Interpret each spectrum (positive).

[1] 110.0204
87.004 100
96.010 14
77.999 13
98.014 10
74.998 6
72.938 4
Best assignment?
Probably not a sample metabolite as such: magnesium adduct ion, MgC2H4N3O+. This scan alone may not settle the call. RT 4.5 min.

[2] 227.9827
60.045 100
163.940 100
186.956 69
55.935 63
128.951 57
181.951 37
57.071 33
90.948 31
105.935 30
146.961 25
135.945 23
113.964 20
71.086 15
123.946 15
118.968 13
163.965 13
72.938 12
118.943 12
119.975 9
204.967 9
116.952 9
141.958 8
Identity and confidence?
Likely inorganic or metal-containing ion. RT 4.5 min.

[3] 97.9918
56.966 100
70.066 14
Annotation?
Likely inorganic or metal-containing ion. RT 4.5 min.

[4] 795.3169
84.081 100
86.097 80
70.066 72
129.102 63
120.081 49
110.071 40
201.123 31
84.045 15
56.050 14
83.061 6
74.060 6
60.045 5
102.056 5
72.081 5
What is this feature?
Low-mass fragments fit 129.102 C6H13N2O+, 120.081 C8H10N+, 110.071 C5H8N3+, 86.097 C5H12N+, 84.081 C5H10N+, 84.045 C4H6NO+, 83.061 C4H7N2+, 74.060 C3H8NO+, 70.066 C4H8N+, 60.045 C2H6NO+, 56.050 C3H6N+. RT 4.5 min.

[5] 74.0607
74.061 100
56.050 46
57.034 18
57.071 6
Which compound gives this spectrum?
Ion formula probably C3H8NO+. RT 4.4 min.
Peak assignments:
- 56.050 C3H6N+ (loss of H2O)
- 57.034 C3H5O+ (loss of NH3)
- 74.061 C3H8NO+ (precursor)
Possible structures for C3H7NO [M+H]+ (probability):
- 2-aminoprop-2-en-1-ol, C=C(N)CO (15%)
- N-Methylacetamide, CNC(C)=O (11%)
- Propanamide, CCC(N)=O (9%)
- 3-aminoprop-2-en-1-ol, NC=CCO (8%)
- Aminoacetone, CC(=O)CN (7%)
- other (50%)

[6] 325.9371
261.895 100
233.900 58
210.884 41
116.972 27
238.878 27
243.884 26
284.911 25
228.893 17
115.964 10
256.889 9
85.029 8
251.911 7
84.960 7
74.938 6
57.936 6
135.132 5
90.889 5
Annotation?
Likely inorganic or metal-containing ion. RT 4.4 min.

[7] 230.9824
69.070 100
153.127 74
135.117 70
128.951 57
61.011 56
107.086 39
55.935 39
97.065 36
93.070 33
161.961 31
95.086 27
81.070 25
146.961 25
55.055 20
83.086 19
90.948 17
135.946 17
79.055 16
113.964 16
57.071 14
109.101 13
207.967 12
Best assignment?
Probably not a sample metabolite as such: iron adduct ion, FeC6H9NO5+. RT 4.5 min.

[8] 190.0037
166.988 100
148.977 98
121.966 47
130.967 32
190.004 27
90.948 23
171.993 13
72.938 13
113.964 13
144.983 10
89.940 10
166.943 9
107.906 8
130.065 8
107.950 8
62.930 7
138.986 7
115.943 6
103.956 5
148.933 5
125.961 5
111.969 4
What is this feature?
Likely inorganic or metal-containing ion. RT 4.5 min.

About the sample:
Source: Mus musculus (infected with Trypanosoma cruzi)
Mass spectrometer: Q Exactive
Preparation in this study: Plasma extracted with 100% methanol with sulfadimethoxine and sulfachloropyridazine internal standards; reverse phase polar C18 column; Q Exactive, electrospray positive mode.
Extract: methanol (100%)
Treatment: vehicle
Latitude and longitude as deposited: 35.19 N, 97.44 W
Health: acute Chagas disease
Method: polar C18, positive mode, Q Exactive
Material: blood plasma
Project: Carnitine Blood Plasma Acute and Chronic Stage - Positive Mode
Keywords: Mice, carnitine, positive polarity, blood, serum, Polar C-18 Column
